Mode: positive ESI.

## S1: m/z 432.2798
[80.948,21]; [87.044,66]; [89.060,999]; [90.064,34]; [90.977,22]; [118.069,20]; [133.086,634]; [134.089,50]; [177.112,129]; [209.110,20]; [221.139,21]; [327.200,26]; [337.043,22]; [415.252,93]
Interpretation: Likely Nonaethylene glycol, OCCOCCOCCOCCOCCOCCOCCOCCOCCO (C18H38O10, [M+NH4]+). Likely class: Organooxygen compounds. Estimated probability 0.87. It comes off at 148 s.
Possible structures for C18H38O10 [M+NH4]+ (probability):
  Nonaethylene glycol, OCCOCCOCCOCCOCCOCCOCCOCCOCCO (0.87)
  something else (0.13)
Assigned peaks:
  177.112: C8H17O4+ (*CCOCCOCCOCCO)
  133.086: C6H13O3+ (*CCOCCOCCO)
  89.060: C4H9O2+ (*CCOCCO)
  87.044: C4H7O2+

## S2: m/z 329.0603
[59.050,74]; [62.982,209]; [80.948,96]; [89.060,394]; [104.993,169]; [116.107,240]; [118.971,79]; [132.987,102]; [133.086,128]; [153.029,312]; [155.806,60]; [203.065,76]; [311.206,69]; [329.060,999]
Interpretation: Precursor loses C6H8O6 to 153.029. By mass alone: 116.107 C6H14NO+, 89.060 C4H9O2+. Often a marker: 89.060 (polyethylene glycol unit); isomers are possible. Formula: undetermined. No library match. It comes off at 149 s.

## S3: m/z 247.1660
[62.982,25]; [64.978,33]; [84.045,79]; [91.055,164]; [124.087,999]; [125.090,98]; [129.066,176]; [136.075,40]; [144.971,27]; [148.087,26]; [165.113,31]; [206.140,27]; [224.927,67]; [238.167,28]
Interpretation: Composition C12H19N6+; not identified further. This scan alone may not settle the call. Estimated probability 0.95. It comes off at 149 s.
Assigned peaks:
  124.087: C6H10N3+
  91.055: C7H7+

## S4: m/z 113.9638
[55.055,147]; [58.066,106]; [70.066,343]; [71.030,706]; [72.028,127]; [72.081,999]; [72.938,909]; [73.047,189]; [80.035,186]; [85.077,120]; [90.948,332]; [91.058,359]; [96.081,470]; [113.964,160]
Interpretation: Probably not a sample metabolite as such: iron adduct ion, FeC2H4NO+. This scan alone may not settle the call. Estimated probability 0.95. It comes off at 150 s.

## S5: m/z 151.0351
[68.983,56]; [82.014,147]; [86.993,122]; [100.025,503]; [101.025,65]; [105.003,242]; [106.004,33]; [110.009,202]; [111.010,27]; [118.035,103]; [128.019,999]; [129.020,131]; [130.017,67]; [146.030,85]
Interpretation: Probably not a sample metabolite as such: magnesium adduct ion, MgC5H7N2O2+. Estimated probability 0.79. It comes off at 151 s.

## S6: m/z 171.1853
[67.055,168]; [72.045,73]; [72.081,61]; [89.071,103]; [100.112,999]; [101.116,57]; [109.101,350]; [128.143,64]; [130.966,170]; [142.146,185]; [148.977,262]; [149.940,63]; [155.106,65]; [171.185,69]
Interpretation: Ion C10H23N2+, likely [M+H]+ of C10H22N2; structure open. Estimated probability 0.85. It comes off at 151 s.
Possible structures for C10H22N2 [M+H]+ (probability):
  N,N,N',N'-tetraethylethene-1,2-diamine, CCN(C=CN(CC)CC)CC (0.17)
  something else (0.83)
Assigned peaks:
  171.185: C10H23N2+ (precursor)
  128.143: C8H18N+ (loss of C2H5N)
  100.112: C6H14N+ (loss of C4H9N)
  72.081: C4H10N+ (loss of C6H13N)
  67.055: C5H7+

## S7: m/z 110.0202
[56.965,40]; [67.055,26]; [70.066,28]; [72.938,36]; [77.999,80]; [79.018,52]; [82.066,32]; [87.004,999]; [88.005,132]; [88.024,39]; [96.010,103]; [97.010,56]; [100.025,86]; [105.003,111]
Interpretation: Probably not a sample metabolite as such: magnesium adduct ion, MgC2H4N3O+. Estimated probability 0.91. It comes off at 152 s.

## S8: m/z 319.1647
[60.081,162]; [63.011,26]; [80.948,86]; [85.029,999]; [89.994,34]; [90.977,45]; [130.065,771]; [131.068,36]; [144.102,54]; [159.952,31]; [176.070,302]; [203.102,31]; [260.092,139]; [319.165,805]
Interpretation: [M+H]+ of C17H22N2O4; best candidate, uncertain: C[N+](C)(C)CC(CC(=O)[O-])OC(=O)Cc1c[nH]c2ccccc12. Likely class: Indoles and derivatives. Estimated probability 0.62. It comes off at 154 s.
Possible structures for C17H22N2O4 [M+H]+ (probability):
  C[N+](C)(C)CC(CC(=O)[O-])OC(=O)Cc1c[nH]c2ccccc12 (0.62)
  something else (0.38)
Assigned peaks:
  319.165: C17H23N2O4+ (precursor)
  260.092: C14H14NO4+ (loss of C3H9N)
  176.070: C10H10NO2+
  144.102: C7H14NO2+
  130.065: C9H8N+
  85.029: C4H5O2+
  60.081: C3H10N+

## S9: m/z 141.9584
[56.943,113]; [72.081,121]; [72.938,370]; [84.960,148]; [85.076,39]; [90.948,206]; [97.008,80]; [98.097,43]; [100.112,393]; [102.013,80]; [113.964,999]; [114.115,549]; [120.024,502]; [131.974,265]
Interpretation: Likely inorganic or metal-containing ion. Estimated probability 0.80. It comes off at 154 s.

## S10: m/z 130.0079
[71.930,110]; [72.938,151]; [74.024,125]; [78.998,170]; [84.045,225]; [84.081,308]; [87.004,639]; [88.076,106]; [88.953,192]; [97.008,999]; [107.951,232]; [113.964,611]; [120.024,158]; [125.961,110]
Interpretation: Formula: undetermined. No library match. It comes off at 155 s.

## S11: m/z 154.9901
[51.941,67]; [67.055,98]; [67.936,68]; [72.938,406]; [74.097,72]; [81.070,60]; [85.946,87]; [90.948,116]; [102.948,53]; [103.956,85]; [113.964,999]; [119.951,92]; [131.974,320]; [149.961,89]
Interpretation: Likely inorganic or metal-containing ion. Estimated probability 0.80. It comes off at 158 s.

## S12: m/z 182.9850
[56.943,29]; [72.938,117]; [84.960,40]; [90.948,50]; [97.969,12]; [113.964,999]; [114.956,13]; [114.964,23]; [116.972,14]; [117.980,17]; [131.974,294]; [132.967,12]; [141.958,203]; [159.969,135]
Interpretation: Likely inorganic or metal-containing ion. Estimated probability 0.80. It comes off at 159 s.

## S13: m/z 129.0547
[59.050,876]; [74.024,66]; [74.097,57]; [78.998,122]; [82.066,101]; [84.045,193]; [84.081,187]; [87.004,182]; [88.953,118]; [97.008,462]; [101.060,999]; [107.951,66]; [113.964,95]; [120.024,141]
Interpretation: Precursor loses CO to 101.060. By mass alone: 101.060 C5H9O2+, 84.045 C4H6NO+. Often a marker: 84.045 (glutamate or glutamine fragment); isomers are possible. Formula: undetermined. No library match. It comes off at 162 s.

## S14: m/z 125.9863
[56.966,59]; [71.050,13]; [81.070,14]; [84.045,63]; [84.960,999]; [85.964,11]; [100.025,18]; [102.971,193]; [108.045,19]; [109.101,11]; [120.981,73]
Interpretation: Probably not a sample metabolite as such: calcium adduct ion, CaC3H4NO2+. Estimated probability 0.65. It comes off at 164 s.

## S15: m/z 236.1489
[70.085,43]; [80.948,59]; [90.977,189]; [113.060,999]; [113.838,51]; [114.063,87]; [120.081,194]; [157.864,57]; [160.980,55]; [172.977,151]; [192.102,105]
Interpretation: Ion C10H22NO5+, likely [M+NH4]+ of C10H18O5; structure open. Estimated probability 0.86. It comes off at 165 s.
Possible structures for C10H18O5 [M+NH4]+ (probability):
  2-[2-(2-hydroxyethoxy)ethoxy]ethyl 2-methylprop-2-enoate, C=C(C)C(=O)OCCOCCOCCO (0.13)
  O=C(OCCOCCOCCO)C1CC1 (in silico) (0.06)
  2-[2-(2-hydroxyethoxy)ethoxy]ethyl (E)-but-2-enoate, CC=CC(=O)OCCOCCOCCO (0.03)
  something else (0.78)
Assigned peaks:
  113.060: C6H9O2+

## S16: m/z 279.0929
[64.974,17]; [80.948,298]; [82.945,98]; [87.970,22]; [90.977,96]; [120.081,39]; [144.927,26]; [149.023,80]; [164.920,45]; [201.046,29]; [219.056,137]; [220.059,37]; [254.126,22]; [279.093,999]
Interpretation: By mass alone: 120.081 C8H10N+. Formula: undetermined. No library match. It comes off at 167 s.

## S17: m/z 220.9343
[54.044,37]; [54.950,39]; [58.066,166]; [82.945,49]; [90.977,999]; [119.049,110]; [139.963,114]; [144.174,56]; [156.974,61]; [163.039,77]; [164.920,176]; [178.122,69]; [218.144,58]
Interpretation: Likely inorganic or metal-containing ion. This scan alone may not settle the call. Estimated probability 0.78. It comes off at 167 s.

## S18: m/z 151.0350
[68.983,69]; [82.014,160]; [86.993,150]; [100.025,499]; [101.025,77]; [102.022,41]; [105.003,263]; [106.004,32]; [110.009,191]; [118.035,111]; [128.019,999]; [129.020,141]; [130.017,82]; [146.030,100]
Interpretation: Probably not a sample metabolite as such: magnesium adduct ion, MgC5H7N2O2+. Estimated probability 0.79. It comes off at 173 s.

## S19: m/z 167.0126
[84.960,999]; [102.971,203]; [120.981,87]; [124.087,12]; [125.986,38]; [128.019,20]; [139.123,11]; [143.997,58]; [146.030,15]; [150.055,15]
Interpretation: Likely inorganic or metal-containing ion. Estimated probability 0.80. It comes off at 173 s.

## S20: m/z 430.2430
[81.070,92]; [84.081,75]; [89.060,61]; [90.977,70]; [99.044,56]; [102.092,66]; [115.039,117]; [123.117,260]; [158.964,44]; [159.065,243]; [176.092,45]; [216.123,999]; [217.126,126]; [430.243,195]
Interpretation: Likely COC(=O)CCC(=O)OCCN1C(C)(C)CC(OC(=O)CCC(=O)OC)CC1(C)C (C21H35NO8, [M+H]+). Likely class: Carboxylic acids and derivatives. Estimated probability 0.78. It comes off at 174 s.
Possible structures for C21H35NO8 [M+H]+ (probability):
  COC(=O)CCC(=O)OCCN1C(C)(C)CC(OC(=O)CCC(=O)OC)CC1(C)C (0.78)
  something else (0.22)
Assigned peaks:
  430.243: C21H36NO8+ (precursor)
  216.123: C10H18NO4+
  176.092: C7H14NO4+
  159.065: C7H11O4+ (*CCOC(=O)CCC(=O)OC)
  123.117: C9H15+
  115.039: C5H7O3+ (*C(=O)CCC(=O)OC)
  102.092: C5H12NO+
  99.044: C5H7O2+
  89.060: C4H9O2+ (*CCC(=O)OC)
  84.081: C5H10N+ tetrahydropyridinium (piperidine type)
  81.070: C6H9+

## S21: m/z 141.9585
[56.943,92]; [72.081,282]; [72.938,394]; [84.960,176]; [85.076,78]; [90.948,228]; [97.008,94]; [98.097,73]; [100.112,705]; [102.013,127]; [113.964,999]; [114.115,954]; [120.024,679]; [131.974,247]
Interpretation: Probably not a sample metabolite as such: iron adduct ion, FeC3H4NO2+. Estimated probability 0.97. It comes off at 176 s.

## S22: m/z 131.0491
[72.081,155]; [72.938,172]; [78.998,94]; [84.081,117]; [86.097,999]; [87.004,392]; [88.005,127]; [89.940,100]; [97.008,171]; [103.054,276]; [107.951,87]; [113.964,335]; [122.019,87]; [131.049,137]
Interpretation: Precursor loses CO to 103.054. By mass alone: 103.054 C8H7+. Formula: undetermined. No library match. It comes off at 176 s.

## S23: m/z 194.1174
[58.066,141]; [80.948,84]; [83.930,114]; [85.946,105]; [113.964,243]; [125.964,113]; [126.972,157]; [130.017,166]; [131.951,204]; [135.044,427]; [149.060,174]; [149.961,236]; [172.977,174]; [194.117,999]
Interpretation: Composition C11H16NO2+; not identified further. This scan alone may not settle the call. It comes off at 178 s.

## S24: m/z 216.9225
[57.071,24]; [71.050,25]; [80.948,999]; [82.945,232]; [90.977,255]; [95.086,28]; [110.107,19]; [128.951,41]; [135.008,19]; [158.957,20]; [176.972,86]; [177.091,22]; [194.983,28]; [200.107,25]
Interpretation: Probably not a sample metabolite as such: salt cluster ion, C2O2ClF3Na3+. Estimated probability 0.97. It comes off at 178 s.

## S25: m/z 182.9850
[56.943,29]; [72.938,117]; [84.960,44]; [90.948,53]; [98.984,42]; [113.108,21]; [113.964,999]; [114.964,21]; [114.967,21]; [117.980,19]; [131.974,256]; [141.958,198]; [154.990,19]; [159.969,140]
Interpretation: Likely inorganic or metal-containing ion. Estimated probability 0.80. It comes off at 179 s.

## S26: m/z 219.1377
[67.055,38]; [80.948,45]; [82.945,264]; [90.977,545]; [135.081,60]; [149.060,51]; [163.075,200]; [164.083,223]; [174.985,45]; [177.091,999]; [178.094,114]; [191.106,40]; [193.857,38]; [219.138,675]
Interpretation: Ion C14H19O2+, likely [M+H]+ of C14H18O2; structure open. Estimated probability 0.73. It comes off at 179 s.
Possible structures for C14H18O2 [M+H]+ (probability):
  2,2,7,7-tetramethyl-3,6-dihydrofuro[3,2-g][1]benzofuran, CC1(C)Cc2ccc3c(c2O1)OC(C)(C)C3 (0.37)
  2,2-dimethyl-7-(2-methylprop-2-enoxy)-3H-1-benzofuran, C=C(C)COc1cccc2c1OC(C)(C)C2 (0.16)
  3,8-dimethyl-2,3,4,7,8,9-hexahydropyrano[2,3-g]chromene, CC1COc2cc3c(cc2C1)OCC(C)C3 (0.06)
  something else (0.41)
Assigned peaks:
  219.138: C14H19O2+ (precursor)
  177.091: C11H13O2+ (loss of C3H6)
  164.083: C10H12O2+•
  163.075: C10H11O2+ (loss of C4H8)
  149.060: C9H9O2+ (loss of C5H10)
  135.081: C9H11O+ (loss of C5H8O)

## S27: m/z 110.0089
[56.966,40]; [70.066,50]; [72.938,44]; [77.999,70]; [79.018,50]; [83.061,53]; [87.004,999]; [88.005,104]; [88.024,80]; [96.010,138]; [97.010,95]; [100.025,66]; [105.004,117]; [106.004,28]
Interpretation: Probably not a sample metabolite as such: magnesium adduct ion, MgC3H4NO2+. Estimated probability 0.94. It comes off at 181 s.

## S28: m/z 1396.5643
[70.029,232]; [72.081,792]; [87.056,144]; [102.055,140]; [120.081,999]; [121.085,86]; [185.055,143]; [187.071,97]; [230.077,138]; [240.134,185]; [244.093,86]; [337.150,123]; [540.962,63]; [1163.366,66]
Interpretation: By mass alone: 120.081 C8H10N+, 102.055 C4H8NO2+, 87.056 C3H7N2O+. Often a marker: 120.081 (phenylalanine immonium); isomers are possible. Formula: undetermined. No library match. It comes off at 183 s.

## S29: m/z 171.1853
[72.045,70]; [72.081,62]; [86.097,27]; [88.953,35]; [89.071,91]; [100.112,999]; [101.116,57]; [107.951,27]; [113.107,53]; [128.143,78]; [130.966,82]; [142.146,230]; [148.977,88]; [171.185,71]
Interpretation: Ion C10H23N2+, likely [M+H]+ of C10H22N2; structure open. Estimated probability 0.89. It comes off at 184 s.
Possible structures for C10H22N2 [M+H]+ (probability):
  N,N,N',N'-tetraethylethene-1,2-diamine, CCN(C=CN(CC)CC)CC (0.17)
  something else (0.83)
Assigned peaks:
  171.185: C10H23N2+ (precursor)
  128.143: C8H18N+ (loss of C2H5N)
  113.107: C6H13N2+ (loss of C4H10)
  100.112: C6H14N+ (loss of C4H9N)
  72.081: C4H10N+ (loss of C6H13N)

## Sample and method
Sample origin: Homo sapiens
Mass spectrometer: Q Exactive
Run details: material: blood plasma
Project: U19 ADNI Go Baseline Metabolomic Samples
Tags: plasma
MassIVE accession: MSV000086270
